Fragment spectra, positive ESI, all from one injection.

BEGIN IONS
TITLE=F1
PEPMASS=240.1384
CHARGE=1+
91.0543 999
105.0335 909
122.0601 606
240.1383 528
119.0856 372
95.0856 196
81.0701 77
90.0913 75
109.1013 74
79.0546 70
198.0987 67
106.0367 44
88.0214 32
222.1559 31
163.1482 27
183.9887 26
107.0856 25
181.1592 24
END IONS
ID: Tentatively N-[(2R)-1-phenylpropan-2-yl]benzamide, CC(Cc1ccccc1)NC(=O)c1ccccc1 (C16H17NO, [M+H]+). Likely class: Benzene and substituted derivatives. Retention time: 262 s.
Annotated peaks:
  m/z 79.0546 C6H7+
  m/z 81.0701 C6H9+
  m/z 90.0913 C4H12NO+
  m/z 91.0543 C7H7+
  m/z 95.0856 C7H11+
  m/z 105.0335 C7H5O+
  m/z 109.1013 C8H13+
  m/z 119.0856 C9H11+
  m/z 122.0601 C7H8NO+
  m/z 240.1383 precursor
Structure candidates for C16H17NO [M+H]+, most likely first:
  N-[(2R)-1-phenylpropan-2-yl]benzamide, CC(Cc1ccccc1)NC(=O)c1ccccc1 (69%)
  not listed (31%)

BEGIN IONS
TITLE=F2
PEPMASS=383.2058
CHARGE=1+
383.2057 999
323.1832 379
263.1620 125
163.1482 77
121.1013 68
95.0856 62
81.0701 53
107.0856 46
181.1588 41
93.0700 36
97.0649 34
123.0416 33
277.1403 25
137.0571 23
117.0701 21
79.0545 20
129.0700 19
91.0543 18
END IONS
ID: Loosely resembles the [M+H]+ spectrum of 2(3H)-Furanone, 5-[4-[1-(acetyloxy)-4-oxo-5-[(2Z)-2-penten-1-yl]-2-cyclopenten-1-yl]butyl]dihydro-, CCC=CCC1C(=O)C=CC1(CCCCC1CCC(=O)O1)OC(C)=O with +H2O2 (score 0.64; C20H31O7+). Precursor loses C2H4O2 to 323.1832. Fragments with one fitting formula: 163.1482 C12H19+, 129.0700 C10H9+, 121.1013 C9H13+, 117.0701 C9H9+, 107.0856 C8H11+, 95.0856 C7H11+, 93.0700 C7H9+, 81.0701 C6H9+, 79.0545 C6H7+. Retention time: 263 s.

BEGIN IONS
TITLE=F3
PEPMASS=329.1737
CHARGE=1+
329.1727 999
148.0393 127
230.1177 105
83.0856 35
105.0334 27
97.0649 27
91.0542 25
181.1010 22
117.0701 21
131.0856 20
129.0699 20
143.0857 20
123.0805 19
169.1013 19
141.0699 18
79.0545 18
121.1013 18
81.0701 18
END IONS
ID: Ion formula probably C20H25O4+. This scan alone may not settle the call. Retention time: 263 s.
Annotated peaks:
  m/z 79.0545 C6H7+
  m/z 81.0701 C6H9+
  m/z 83.0856 C6H11+
  m/z 91.0542 C7H7+
  m/z 97.0649 C6H9O+
  m/z 105.0334 C7H5O+
  m/z 117.0701 C9H9+
  m/z 121.1013 C9H13+
  m/z 123.0805 C8H11O+
  m/z 129.0699 C10H9+
  m/z 131.0856 C10H11+
  m/z 141.0699 C11H9+
  m/z 143.0857 C11H11+
  m/z 169.1013 C13H13+
  m/z 181.1010 C14H13+
  m/z 329.1727 precursor

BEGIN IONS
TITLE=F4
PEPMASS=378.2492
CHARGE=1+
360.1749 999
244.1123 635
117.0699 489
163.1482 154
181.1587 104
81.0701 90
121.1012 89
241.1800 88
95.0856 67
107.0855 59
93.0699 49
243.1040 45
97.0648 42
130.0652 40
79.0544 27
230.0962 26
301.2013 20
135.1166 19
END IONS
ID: Fragments with one fitting formula: 121.1012 C9H13+, 117.0699 C9H9+, 107.0855 C8H11+, 95.0856 C7H11+, 81.0701 C6H9+. Retention time: 264 s.

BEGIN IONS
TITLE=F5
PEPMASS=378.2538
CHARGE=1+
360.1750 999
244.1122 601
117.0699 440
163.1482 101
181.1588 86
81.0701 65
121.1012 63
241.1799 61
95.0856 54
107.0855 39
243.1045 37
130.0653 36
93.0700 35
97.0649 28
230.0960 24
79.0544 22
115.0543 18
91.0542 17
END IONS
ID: Fragments with one fitting formula: 163.1482 C12H19+, 117.0699 C9H9+, 95.0856 C7H11+, 81.0701 C6H9+. Retention time: 264 s.

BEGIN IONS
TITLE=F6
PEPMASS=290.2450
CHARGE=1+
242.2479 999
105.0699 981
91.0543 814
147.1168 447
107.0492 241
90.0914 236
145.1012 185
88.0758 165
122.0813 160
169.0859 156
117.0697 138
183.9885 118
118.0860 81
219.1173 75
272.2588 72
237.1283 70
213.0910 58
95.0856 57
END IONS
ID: C19H32NO+; most likely C19H31NO as [M+H]+. No structure assigned. This scan alone may not settle the call. Retention time: 264 s.
Annotated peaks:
  m/z 88.0758 C4H10NO+
  m/z 90.0914 C4H12NO+
  m/z 91.0543 C7H7+
  m/z 95.0856 C7H11+
  m/z 105.0699 C8H9+
  m/z 107.0492 C7H7O+
  m/z 117.0697 C9H9+
  m/z 145.1012 C11H13+
  m/z 147.1168 C11H15+

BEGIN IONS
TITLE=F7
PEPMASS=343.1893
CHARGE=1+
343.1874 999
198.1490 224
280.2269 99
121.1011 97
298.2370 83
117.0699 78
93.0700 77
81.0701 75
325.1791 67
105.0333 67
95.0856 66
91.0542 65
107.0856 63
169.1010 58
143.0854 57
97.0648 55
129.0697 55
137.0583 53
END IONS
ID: Ion formula probably C19H28NaO4+. Retention time: 264 s.
Annotated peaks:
  m/z 81.0701 C6H9+
  m/z 91.0542 C7H7+
  m/z 93.0700 C7H9+
  m/z 95.0856 C7H11+
  m/z 97.0648 C6H9O+
  m/z 105.0333 C7H5O+
  m/z 107.0856 C8H11+
  m/z 117.0699 C9H9+
  m/z 121.1011 C9H13+
  m/z 129.0697 C10H9+
  m/z 143.0854 C11H11+
  m/z 169.1010 C13H13+
  m/z 325.1791 C19H26NaO3+
  m/z 343.1874 precursor

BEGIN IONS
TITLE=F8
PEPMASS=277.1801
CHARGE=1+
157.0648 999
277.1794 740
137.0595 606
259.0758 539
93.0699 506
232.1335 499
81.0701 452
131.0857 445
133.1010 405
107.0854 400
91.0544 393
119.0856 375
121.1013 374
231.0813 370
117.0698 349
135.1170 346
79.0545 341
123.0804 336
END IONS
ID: Ion formula C17H25O3+; adduct and structure open. Retention time: 265 s.
Annotated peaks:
  m/z 79.0545 C6H7+
  m/z 81.0701 C6H9+
  m/z 91.0544 C7H7+
  m/z 93.0699 C7H9+
  m/z 107.0854 C8H11+
  m/z 117.0698 C9H9+
  m/z 119.0856 C9H11+
  m/z 121.1013 C9H13+
  m/z 123.0804 C8H11O+
  m/z 131.0857 C10H11+
  m/z 133.1010 C10H13+
  m/z 135.1170 C10H15+
  m/z 137.0595 C8H9O2+
  m/z 277.1794 precursor
Structure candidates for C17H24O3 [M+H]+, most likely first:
  shogaol, CCCCCC=CC(=O)CCc1ccc(O)c(OC)c1 (43%)
  not listed (57%)

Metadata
Species: Marinobacter
MS platform: Q Exactive
Preparation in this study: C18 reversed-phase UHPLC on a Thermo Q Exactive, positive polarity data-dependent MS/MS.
Study: Bacterial inhibitory zone exp 20190118
Keywords: bacteria
Accession: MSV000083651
